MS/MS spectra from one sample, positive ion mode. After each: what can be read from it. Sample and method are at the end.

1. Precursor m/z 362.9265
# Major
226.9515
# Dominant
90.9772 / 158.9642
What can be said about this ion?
Probably not a sample metabolite as such: salt cluster ion, C5H5O10Na6+. Estimated probability 0.94. Eluted at 9.4 min.

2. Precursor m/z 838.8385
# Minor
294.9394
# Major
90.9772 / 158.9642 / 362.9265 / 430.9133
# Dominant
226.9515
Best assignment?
Probably not a sample metabolite as such: salt cluster ion, C12H8O20F6Na11+. This scan alone may not settle the call. Estimated probability 0.88. Eluted at 9.4 min.

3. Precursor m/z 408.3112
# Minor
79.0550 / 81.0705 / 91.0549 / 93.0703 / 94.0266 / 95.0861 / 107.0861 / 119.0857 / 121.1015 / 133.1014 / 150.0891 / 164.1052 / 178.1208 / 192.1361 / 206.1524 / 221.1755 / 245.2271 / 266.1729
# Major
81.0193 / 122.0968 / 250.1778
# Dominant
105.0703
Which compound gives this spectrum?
Unknown. Eluted at 9.4 min.

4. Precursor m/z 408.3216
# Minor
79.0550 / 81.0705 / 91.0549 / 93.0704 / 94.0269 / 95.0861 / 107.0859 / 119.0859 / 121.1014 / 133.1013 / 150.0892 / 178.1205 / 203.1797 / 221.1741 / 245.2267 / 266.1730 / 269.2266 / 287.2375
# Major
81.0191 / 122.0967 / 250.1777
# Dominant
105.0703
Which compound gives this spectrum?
No annotation. Eluted at 9.4 min.

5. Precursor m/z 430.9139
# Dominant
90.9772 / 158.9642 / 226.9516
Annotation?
Probably not a sample metabolite as such: salt cluster ion, C6H6O12Na7+. Estimated probability 0.84. Eluted at 9.4 min.

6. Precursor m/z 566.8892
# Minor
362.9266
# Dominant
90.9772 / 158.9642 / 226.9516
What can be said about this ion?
Reads as inorganic or metal-containing ion. Estimated probability 0.80. Eluted at 9.4 min.

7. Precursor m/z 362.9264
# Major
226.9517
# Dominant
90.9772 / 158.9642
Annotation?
Probably not a sample metabolite as such: salt cluster ion, C5H5O10Na6+. Estimated probability 0.94. Eluted at 9.4 min.

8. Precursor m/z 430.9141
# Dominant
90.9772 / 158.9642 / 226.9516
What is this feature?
Probably not a sample metabolite as such: salt cluster ion, C6H6O12Na7+. Estimated probability 0.84. Eluted at 9.5 min.

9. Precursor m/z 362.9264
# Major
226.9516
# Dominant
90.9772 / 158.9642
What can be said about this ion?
Probably not a sample metabolite as such: salt cluster ion, C5H5O10Na6+. Estimated probability 0.94. Eluted at 9.5 min.

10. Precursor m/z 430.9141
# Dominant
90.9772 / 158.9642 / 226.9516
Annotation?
Probably not a sample metabolite as such: salt cluster ion, C6H6O12Na7+. Estimated probability 0.84. Eluted at 9.6 min.

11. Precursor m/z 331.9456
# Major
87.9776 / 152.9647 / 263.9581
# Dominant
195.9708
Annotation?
Reads as inorganic or metal-containing ion. Estimated probability 0.80. Eluted at 9.6 min.

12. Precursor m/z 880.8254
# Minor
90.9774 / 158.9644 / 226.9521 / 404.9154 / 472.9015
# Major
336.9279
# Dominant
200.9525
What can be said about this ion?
Probably not a sample metabolite as such: salt cluster ion, C11H13N2O26Na11K+. Estimated probability 0.63. Eluted at 9.7 min.

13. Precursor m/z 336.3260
# Minor
79.0549 [C6H7+] / 93.0706 [C7H9+] / 97.0656 [C6H9O+] / 97.1018 [C7H13+] / 107.0861 [C8H11+] / 114.0916 [C6H12NO+] / 121.1012 [C9H13+] / 133.1017 [C10H13+] / 135.1173 [C10H15+] / 137.1326 [C10H17+] / 149.1330 [C11H17+]
# Major
81.0706 [C6H9+] / 83.0862 [C6H11+] / 95.0861 [C7H11+] / 109.1017 [C8H13+] / 123.1171 [C9H15+] / 226.9513 / 301.2885 / 336.3271 [C22H42NO+ (precursor)]
# Dominant
90.9773 / 158.9643 / 319.2998 [C22H39O+ (loss of NH3)]
Annotation?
Composition C22H42NO+; not identified further. Estimated probability 0.97. Eluted at 9.7 min.

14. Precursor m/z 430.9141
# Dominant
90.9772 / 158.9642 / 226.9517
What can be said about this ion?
Probably not a sample metabolite as such: salt cluster ion, C6H6O12Na7+. Estimated probability 0.84. Eluted at 9.8 min.

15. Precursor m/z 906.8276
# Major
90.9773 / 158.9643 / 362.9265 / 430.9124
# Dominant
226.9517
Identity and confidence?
Probably not a sample metabolite as such: salt cluster ion, C13H13O26Na14+. This scan alone may not settle the call. Estimated probability 0.88. Eluted at 9.8 min.

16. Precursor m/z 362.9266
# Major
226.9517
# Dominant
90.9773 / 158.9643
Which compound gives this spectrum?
Probably not a sample metabolite as such: salt cluster ion, C5H5O10Na6+. Estimated probability 0.94. Eluted at 9.8 min.

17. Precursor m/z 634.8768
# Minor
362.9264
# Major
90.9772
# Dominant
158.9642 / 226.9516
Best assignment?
Reads as inorganic or metal-containing ion. Estimated probability 0.80. Eluted at 9.8 min.

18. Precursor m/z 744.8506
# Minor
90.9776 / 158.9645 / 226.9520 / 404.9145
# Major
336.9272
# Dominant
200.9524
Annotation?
Probably not a sample metabolite as such: salt cluster ion, C8H13O22PNa11+. Estimated probability 0.62. Eluted at 9.8 min.

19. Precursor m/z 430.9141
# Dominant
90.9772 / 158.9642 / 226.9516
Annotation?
Probably not a sample metabolite as such: salt cluster ion, C6H6O12Na7+. Estimated probability 0.84. Eluted at 9.9 min.

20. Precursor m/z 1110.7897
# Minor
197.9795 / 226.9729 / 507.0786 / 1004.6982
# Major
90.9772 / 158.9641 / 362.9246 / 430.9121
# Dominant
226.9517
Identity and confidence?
Probably not a sample metabolite as such: salt cluster ion, C16H12O28F6Na15+. Estimated probability 0.89. Eluted at 9.9 min.

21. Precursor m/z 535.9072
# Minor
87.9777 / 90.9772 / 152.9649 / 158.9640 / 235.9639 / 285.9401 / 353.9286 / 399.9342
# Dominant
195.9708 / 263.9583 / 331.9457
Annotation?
Reads as inorganic or metal-containing ion. Estimated probability 0.80. Eluted at 9.9 min.

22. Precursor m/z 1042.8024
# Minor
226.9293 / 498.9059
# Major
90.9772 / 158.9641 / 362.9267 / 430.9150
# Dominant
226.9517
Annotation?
Probably not a sample metabolite as such: salt cluster ion, C15H11O26F6Na14+. Estimated probability 0.90. Eluted at 9.9 min.

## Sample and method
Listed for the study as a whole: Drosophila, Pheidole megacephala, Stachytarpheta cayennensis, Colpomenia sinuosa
Instrument: Q Exactive
Method: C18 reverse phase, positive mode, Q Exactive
Extract: methanol-water (4:1)
Latitude and longitude as deposited: 21.65 N, 158.07 W
Material: insect
Study: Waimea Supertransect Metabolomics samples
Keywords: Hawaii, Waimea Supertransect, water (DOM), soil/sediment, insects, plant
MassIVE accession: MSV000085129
